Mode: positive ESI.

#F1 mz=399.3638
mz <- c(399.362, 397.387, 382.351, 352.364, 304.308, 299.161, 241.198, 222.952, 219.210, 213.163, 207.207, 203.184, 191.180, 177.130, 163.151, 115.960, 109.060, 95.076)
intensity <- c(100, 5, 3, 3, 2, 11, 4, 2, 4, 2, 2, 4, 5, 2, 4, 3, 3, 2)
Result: Ion formula probably C28H47O+. This scan alone may not settle the call. Elutes at 7.0 min.

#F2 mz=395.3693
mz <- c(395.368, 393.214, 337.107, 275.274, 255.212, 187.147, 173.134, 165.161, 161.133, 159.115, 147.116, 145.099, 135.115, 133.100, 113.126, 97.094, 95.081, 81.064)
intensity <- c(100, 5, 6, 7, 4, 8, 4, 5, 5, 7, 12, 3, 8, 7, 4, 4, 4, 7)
label <- c("C29H47+ (precursor)", NA, NA, "C20H35+ loss of C9H12", "C19H27+ loss of C10H20", "C14H19+", NA, "C12H21+", "C12H17+", "C12H15+", "C11H15+", "C11H13+", "C10H15+", "C10H13+", NA, NA, NA, NA)
Result: Ion formula probably C29H47+. This scan alone may not settle the call. Confidence 0.81. Elutes at 6.7 min.

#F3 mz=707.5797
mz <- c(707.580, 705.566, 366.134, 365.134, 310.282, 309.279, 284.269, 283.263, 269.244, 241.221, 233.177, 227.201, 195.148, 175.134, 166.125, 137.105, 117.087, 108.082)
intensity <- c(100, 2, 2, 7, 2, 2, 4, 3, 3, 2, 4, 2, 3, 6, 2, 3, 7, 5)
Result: Low-mass fragments fit 108.082 C7H10N+. No formula scored well. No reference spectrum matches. Elutes at 7.1 min.

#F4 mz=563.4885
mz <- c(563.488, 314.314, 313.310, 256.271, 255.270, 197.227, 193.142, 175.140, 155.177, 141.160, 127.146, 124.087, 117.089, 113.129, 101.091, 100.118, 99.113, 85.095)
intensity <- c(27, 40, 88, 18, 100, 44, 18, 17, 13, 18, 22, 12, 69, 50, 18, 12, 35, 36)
label <- c("C32H67O7+ (precursor)", NA, "C20H41O2+", NA, "C17H35O+", "C14H29+", "C9H21O4+", NA, NA, NA, "C9H19+", NA, "C6H13O2+", NA, NA, NA, NA, NA)
Result: C32H67O7+; most likely C32H66O7 as [M+H]+. No structure assigned. Confidence 0.90. Elutes at 6.4 min.
Candidates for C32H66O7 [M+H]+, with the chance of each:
  CCCCCCCCCCCCCCOCC(C)OCC(C)OCC(C)OCC(C)OCC(C)OCC(C)O (in silico), p=0.19
  other, p=0.81

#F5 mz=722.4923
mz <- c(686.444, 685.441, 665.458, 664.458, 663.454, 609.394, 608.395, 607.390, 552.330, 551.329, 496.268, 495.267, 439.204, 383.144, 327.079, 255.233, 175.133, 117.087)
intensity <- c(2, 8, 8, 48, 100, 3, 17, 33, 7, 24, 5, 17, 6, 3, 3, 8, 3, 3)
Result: Candidate ion formulas, none certain: C37H73NO10P+ (score 0.14, explains 93%). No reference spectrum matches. Elutes at 6.4 min.

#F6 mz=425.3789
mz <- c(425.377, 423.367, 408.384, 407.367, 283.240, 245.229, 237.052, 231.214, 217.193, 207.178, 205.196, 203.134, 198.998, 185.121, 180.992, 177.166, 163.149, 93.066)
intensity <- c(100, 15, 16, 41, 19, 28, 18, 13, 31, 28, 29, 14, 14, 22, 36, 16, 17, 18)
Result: Composition C30H49O+; not identified further. Much of the strong signal is not assigned to this ion. Elutes at 6.5 min.

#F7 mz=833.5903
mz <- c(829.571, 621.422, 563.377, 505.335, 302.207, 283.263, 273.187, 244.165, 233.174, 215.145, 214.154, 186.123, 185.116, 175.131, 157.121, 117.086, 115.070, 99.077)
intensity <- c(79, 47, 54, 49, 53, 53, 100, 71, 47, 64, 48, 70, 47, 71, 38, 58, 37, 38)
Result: Ion formula probably C48H83NO8P+. What was isolated is the M+1 isotope of that ion. Confidence 0.61. Elutes at 6.5 min.

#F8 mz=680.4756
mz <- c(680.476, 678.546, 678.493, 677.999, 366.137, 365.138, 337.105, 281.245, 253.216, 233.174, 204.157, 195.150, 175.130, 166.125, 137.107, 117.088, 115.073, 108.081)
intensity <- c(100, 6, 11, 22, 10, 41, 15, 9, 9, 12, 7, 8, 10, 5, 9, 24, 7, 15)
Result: Low-mass fragments fit 137.107 C8H13N2+, 108.081 C7H10N+. No formula scored well. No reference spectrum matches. Elutes at 6.9 min.

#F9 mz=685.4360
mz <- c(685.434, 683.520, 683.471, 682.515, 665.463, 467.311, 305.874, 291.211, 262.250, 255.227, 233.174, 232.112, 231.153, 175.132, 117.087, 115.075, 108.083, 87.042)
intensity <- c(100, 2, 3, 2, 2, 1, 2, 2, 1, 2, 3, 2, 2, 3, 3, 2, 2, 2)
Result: Composition C42H63NaO4P+; not identified further. This ion alone may not settle the call. Elutes at 6.4 min.

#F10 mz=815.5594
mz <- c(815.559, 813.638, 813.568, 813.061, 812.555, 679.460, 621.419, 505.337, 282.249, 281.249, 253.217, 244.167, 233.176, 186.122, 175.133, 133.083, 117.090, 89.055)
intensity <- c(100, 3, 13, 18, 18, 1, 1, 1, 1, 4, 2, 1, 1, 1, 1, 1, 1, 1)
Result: Ion formula probably C46H81NaO8P+. This ion alone may not settle the call. Elutes at 6.4 min.

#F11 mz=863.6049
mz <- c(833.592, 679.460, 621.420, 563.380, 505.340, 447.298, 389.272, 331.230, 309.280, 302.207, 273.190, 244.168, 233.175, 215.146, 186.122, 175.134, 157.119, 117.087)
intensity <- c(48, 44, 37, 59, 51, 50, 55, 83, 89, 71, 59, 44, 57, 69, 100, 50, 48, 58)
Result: Mass differences fit CH2O to 833.592. No formula scored well. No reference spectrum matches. Elutes at 6.6 min.

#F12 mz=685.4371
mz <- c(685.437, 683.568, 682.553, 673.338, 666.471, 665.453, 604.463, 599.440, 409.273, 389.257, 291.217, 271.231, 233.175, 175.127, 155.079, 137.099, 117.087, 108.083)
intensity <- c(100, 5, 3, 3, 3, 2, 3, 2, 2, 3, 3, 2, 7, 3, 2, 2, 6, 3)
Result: Composition C42H63NaO4P+; not identified further. This ion alone may not settle the call. Elutes at 6.4 min.

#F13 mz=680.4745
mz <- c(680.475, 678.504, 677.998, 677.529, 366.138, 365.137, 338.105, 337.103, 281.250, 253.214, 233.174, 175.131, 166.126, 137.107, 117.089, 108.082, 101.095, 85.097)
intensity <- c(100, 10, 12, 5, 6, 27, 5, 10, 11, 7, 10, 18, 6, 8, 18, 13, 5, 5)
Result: Low-mass fragments fit 137.107 C8H13N2+, 108.082 C7H10N+. No formula scored well. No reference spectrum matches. Elutes at 6.9 min.

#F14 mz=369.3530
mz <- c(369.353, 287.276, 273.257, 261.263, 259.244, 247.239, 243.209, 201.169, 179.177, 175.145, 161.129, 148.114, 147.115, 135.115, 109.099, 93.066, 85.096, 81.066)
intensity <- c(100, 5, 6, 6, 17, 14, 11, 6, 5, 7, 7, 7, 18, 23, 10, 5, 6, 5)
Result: Tentatively Cholesterol, CC(C)CCCC(C)C1CCC2C3CC=C4CC(O)CCC4(C)C3CCC12C or a related isomer (C27H46O, [M+H-H2O]+). Elutes at 7.0 min.

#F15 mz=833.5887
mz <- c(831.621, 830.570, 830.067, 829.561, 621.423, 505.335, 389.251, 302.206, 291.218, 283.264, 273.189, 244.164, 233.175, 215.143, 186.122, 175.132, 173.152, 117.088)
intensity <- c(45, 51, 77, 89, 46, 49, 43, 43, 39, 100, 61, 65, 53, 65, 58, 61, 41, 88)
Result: A weak lead: PC 40:7, C48H82NO8P, [M+H]+. What was isolated is the M+1 isotope of that ion. Confidence 0.53. Elutes at 6.5 min.

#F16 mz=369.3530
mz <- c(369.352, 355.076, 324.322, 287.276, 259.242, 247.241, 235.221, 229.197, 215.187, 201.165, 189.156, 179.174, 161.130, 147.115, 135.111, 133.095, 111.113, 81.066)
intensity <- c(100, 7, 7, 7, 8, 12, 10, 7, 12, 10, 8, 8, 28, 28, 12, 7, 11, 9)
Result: Tentatively Cholesterol, CC(C)CCCC(C)C1CCC2C3CC=C4CC(O)CCC4(C)C3CCC12C or a related isomer (C27H46O, [M+H-H2O]+). Elutes at 7.0 min.

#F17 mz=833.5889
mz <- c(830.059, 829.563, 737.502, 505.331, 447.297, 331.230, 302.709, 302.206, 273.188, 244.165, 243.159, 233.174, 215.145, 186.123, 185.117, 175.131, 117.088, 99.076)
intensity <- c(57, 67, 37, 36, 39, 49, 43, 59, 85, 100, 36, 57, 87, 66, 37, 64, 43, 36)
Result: A weak lead: PC 40:7, C48H82NO8P, [M+H]+. What was isolated is the M+1 isotope of that ion. Confidence 0.59. Elutes at 6.5 min.

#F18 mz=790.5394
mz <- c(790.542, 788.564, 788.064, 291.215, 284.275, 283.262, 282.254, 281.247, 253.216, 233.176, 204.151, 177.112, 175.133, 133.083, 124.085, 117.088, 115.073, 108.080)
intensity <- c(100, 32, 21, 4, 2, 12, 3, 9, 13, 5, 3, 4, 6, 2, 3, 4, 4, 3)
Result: Composition C45H77NO8P+; not identified further. This scan alone may not settle the call. Elutes at 6.5 min.

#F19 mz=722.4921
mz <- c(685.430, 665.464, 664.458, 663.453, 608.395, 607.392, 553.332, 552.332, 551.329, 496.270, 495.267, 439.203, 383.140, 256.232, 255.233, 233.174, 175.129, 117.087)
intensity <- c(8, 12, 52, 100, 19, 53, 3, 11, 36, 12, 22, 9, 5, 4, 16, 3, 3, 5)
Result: Candidate ion formulas, none certain: C37H73NO10P+ (score 0.12, explains 91%). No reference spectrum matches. Elutes at 6.4 min.

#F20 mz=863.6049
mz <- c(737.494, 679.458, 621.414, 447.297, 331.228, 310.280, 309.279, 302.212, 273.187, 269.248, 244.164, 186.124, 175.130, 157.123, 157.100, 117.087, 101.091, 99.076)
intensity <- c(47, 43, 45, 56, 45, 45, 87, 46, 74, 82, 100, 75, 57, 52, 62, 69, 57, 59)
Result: Low-mass fragments fit 157.123 C9H17O2+. No formula scored well. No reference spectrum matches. Elutes at 6.5 min.

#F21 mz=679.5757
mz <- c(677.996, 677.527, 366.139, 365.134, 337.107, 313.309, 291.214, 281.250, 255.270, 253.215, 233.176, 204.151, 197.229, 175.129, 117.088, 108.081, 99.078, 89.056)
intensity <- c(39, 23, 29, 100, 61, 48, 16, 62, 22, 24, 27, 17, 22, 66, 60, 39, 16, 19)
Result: Ion formula probably C38H79O9+. Elutes at 6.8 min.

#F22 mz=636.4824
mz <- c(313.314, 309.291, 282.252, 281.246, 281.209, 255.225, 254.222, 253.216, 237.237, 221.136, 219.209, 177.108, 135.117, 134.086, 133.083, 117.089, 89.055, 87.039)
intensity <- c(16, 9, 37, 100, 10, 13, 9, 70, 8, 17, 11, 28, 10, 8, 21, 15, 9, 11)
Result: Low-mass fragments fit 135.117 C10H15+. No formula scored well. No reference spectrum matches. Elutes at 7.0 min.

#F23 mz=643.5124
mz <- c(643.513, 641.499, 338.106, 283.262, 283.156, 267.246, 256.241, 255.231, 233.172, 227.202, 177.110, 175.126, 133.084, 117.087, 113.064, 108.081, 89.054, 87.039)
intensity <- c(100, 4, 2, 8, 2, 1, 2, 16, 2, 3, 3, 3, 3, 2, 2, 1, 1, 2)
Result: Low-mass fragments fit 108.081 C7H10N+. No formula scored well. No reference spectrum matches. Elutes at 6.6 min.

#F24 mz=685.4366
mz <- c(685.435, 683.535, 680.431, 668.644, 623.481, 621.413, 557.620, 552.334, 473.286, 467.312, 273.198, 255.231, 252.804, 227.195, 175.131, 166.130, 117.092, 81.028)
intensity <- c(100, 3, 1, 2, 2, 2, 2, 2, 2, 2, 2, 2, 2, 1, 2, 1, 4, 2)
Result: Composition C42H63NaO4P+; not identified further. This ion alone may not settle the call. Elutes at 6.4 min.

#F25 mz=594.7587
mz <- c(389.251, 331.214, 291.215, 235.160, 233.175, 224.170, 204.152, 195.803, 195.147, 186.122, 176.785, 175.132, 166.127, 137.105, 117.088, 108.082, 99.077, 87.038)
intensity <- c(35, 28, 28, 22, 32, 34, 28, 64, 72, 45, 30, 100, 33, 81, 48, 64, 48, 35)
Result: Low-mass fragments fit 108.082 C7H10N+. No formula scored well. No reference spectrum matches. Elutes at 7.0 min.

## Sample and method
Species: Homo sapiens
MS platform: maXis
Clinical group: healthy
Material: skin
Title: DrugMetabolism
Accession: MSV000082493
